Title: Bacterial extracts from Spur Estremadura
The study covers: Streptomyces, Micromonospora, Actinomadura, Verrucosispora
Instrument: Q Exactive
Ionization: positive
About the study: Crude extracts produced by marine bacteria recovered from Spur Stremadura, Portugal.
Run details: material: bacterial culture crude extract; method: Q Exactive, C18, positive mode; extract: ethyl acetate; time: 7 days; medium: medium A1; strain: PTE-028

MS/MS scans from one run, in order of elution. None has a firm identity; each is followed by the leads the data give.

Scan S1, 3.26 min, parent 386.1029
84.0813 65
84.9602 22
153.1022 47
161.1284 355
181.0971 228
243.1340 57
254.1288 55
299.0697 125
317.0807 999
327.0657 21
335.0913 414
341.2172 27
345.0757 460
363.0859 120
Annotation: Fragments with one fitting formula: 84.0813 C5H10N+. Tentative formulas, best first: C17H22Cl2N3O3+ 0.30; C15H20N3O7S+ 0.30. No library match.

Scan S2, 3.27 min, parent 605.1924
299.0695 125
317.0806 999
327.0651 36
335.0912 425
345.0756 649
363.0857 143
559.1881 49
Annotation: Tentative formulas, best first: C35H29N2O8+ 0.25; C34H34ClO8+ 0.09. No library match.

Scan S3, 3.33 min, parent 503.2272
86.0606 188 C4H8NO+
120.0810 239 C8H10N+
147.0919 21
151.0503 29
152.0580 96
170.0685 29
170.0967 23
187.1225 44 C12H15N2+
215.1176 61 C13H15N2O+
233.1285 51 C13H17N2O2+
243.1127 366 C14H15N2O2+
261.1233 999 C14H17N2O3+
Annotation: Tentative composition C28H31N4O5+. Another ion of the same compound would help confirm this.

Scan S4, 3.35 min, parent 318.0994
84.0813 19
231.1487 17
234.0419 12
259.1439 120
276.1704 61
303.0757 599 C11H14N5NaO2S+•
318.0992 999 precursor
Annotation: Tentative composition C12H17N5NaO2S+. Another ion of the same compound would help confirm this.

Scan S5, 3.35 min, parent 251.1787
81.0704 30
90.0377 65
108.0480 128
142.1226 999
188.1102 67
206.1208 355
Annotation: Mass differences fit C2H7N to 206.1208. Tentative formulas, best first: C11H27N2O2S+ 0.82. The first would be C11H26N2O2S as [M+H]+. Assuming C11H27N2O2S+: fragment formulas: 206.1208 C9H20NO2S+, 188.1102 C9H18NOS+, 142.1226 C8H16NO+, 108.0480 C3H10NOS+, 90.0377 C3H8NS+. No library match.

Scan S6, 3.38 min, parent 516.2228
83.0496 26
95.0496 251 C6H7O+
100.0758 50 C5H10NO+
101.0602 54 C5H9O2+
113.0600 516 C6H9O2+
118.0865 966 C5H12NO2+
230.1387 999 C11H20NO4+
269.0801 48 C16H13O4+
277.8932 72
493.2104 27
Annotation: [M+H]+ of C27H33NO9; a weak lead is Actinoflavoside, CC(O)C(C)C(=O)NC1CC(Oc2cc(CO)c3c(c2O)OC(c2ccccc2)CC3=O)OC(C)C1O or something close to it.
Possible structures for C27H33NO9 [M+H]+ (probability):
Actinoflavoside, CC(O)C(C)C(=O)NC1CC(Oc2cc(CO)c3c(c2O)OC(c2ccccc2)CC3=O)OC(C)C1O, p=25%
other, p=75%

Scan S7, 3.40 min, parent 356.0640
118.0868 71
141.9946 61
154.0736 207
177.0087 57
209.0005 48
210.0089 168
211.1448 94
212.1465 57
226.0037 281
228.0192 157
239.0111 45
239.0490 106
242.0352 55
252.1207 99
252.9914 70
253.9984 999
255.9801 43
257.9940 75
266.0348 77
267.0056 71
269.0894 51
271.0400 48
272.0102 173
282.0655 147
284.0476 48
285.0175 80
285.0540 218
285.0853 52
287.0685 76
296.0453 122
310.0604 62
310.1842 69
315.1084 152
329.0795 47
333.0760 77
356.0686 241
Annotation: Fragments with one fitting formula: 118.0868 C5H12NO2+. Tentative formulas, best first: C14H15ClN3O6+ 0.17. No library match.

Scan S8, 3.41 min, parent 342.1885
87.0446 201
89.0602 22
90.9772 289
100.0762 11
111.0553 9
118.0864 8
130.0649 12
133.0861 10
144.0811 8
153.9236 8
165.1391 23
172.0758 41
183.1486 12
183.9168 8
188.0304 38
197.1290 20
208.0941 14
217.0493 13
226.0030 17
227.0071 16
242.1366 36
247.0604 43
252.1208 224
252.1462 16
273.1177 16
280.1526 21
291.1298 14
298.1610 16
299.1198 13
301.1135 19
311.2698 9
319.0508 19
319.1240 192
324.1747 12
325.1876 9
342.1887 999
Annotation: Fragments with one fitting formula: 89.0602 C4H9O2+, 87.0446 C4H7O2+. No formula scored well. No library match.

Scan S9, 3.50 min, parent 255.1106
86.0606 63 C4H8NO+
97.0654 90 C6H9O+
99.0446 19 C5H7O2+
100.0761 54 C5H10NO+
112.0760 21 C6H10NO+
112.1125 29 C7H14N+
113.9546 17
130.1229 160
137.0966 27 C9H13O+
139.0865 24 C7H11N2O+
140.1068 48 C8H14NO+
149.0234 407
150.0912 46 C9H12NO+
151.0758 58 C9H11O2+
163.1257 19
166.1233 79
180.1258 19
193.0498 58
195.1142 20
207.1492 25
209.1652 36
210.1122 61 C12H15N2Na+•
213.9227 71
214.0840 32 C11H13NNaO2+ (C2H3N lost)
214.1524 47
237.0762 34
237.1021 35
237.1401 28
237.1602 294
245.7915 19
255.1112 999 precursor
Annotation: Likely formula C13H16N2O2 ([M+Na]+, ion C13H16N2NaO2+). Another ion of the same compound would help confirm this.

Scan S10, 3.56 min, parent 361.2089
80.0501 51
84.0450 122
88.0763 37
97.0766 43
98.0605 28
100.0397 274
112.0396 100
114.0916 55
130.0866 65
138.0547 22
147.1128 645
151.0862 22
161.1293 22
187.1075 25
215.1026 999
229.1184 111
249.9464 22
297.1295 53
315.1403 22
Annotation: Fragments with one fitting formula: 147.1128 C6H15N2O2+, 130.0866 C6H12NO2+, 114.0916 C6H12NO+, 112.0396 C5H6NO2+, 100.0397 C4H6NO2+, 84.0450 C4H6NO+, 80.0501 C5H6N+. No formula scored well. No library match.

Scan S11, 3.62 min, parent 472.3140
86.0969 56 C5H12N+
90.9770 21
100.0396 28
128.1071 284 C7H14NO+
168.1018 78 C9H14NO2+
185.1284 230 C9H17N2O2+
186.1124 24
227.1388 999 C11H19N2O3+
243.1330 25
267.1334 40 C13H19N2O4+
283.1287 28
427.2539 51 C20H35N4O6+ (C2H7N lost)
Annotation: Likely formula C22H41N5O6 ([M+H]+, ion C22H42N5O6+).

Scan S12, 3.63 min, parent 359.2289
84.0449 36
86.0969 124 C5H12N+
100.0397 129 C4H6NO2+
112.0396 33
128.1071 470 C7H14NO+
145.1335 531 C7H17N2O+
168.1018 86 C9H14NO2+
185.1284 346 C9H17N2O2+
186.1125 34
215.1026 215 C9H15N2O4+
227.1388 999 C11H19N2O3+
359.2289 140 precursor
Annotation: Tentative composition C16H31N4O5+.

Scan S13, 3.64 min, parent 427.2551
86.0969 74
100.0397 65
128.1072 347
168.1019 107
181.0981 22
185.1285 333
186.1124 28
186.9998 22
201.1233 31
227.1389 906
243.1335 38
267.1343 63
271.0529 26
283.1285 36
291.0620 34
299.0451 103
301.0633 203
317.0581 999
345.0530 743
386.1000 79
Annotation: Fragments with one fitting formula: 128.1072 C7H14NO+, 100.0397 C4H6NO2+, 86.0969 C5H12N+. No formula scored well. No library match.

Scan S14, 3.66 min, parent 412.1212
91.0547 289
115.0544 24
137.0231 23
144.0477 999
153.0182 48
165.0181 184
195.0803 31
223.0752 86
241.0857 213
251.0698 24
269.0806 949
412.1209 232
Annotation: Tentative formulas, best first: C22H22NO5S+ 0.86. The first would be C22H21NO5S as [M+H]+. Assuming C22H22NO5S+: peaks explained: 269.0806 C16H13O4+, 241.0857 C15H13O3+, 223.0752 C15H11O2+, 165.0181 C8H5O4+, 153.0182 C7H5O4+, 144.0477 C6H10NOS+, 91.0547 C7H7+. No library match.

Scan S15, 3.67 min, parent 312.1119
148.0607 25
165.0645 38
166.0727 31
186.0898 22
198.0900 32
214.0857 32
214.1091 154 C11H12N5+ (CH6O3S lost)
228.0549 516 C7H10N5O2S+ (C5H8O lost)
240.0548 37
251.0596 36
265.0751 117 C11H13N4O2S+ (CH5NO lost)
277.0753 199 C12H13N4O2S+ (H2O + NH3 lost)
294.1017 999 C12H16N5O2S+ (H2O lost)
312.1103 88 precursor
Annotation: Likely formula C12H17N5O3S ([M+H]+, ion C12H18N5O3S+).

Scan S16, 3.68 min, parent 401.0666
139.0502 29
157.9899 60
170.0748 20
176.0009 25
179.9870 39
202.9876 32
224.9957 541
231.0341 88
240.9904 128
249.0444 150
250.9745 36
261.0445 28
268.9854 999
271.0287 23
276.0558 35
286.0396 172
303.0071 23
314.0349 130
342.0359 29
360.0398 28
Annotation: No formula scored well. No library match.
